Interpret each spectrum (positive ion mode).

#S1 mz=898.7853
peakList = [(81.0704,49,"C6H9+"),(83.0867,19,"C6H11+"),(95.0870,48,"C7H11+"),(109.1027,21,"C8H13+"),(121.1024,11,"C9H13+"),(123.1184,11,"C9H15+"),(599.5021,62,"C37H68NaO4+"),(600.5185,25),(601.5161,100),(602.5234,40)]
Composition C55H105NNaO6+; not identified further. This ion alone may not settle the call. (p = 0.98). Elutes at 416 s.

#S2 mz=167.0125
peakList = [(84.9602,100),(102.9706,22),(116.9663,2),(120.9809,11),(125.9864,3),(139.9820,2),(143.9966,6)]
Likely inorganic or metal-containing ion. (p = 0.80). Elutes at 183 s.

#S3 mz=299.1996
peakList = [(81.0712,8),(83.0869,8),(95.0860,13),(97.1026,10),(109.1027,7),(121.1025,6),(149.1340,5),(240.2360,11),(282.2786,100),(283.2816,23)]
Best ion formula, uncertain: C20H27O2+. Much of the strong signal is not assigned to this ion. Elutes at 312 s.

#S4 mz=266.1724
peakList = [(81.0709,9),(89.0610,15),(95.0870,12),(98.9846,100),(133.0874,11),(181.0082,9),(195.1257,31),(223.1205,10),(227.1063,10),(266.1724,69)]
Small ions: 133.0874 C6H13O3+, 81.0709 C6H9+. No formula scored well. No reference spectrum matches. Elutes at 437 s.

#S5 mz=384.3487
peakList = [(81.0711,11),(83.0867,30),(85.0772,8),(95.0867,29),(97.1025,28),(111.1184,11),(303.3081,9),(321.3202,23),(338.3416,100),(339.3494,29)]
Best ion formula, uncertain: C23H46NO3+. This scan alone may not settle the call. Elutes at 404 s.

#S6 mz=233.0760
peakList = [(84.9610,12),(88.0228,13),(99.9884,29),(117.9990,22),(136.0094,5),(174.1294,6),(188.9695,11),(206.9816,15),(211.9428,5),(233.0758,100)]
No formula scored well. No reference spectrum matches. Elutes at 166 s.

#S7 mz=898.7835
peakList = [(81.0704,61,"C6H9+"),(83.0867,14,"C6H11+"),(95.0860,65,"C7H11+"),(109.1025,26,"C8H13+"),(117.0925,12,"C6H13O2+"),(121.1025,13,"C9H13+"),(599.5165,36),(600.5187,25),(601.5186,100),(602.5335,37)]
Composition C57H104NO6+; not identified further. Likely class: Glycerolipids. (p = 0.99). Elutes at 389 s.

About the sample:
Listed for the study as a whole: Homo sapiens, environmental samples
MS platform: Orbitrap (Q-Exactive)
Study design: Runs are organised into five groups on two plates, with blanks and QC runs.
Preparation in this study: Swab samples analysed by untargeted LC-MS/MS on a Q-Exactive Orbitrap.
Sample metadata: material: swab
MassIVE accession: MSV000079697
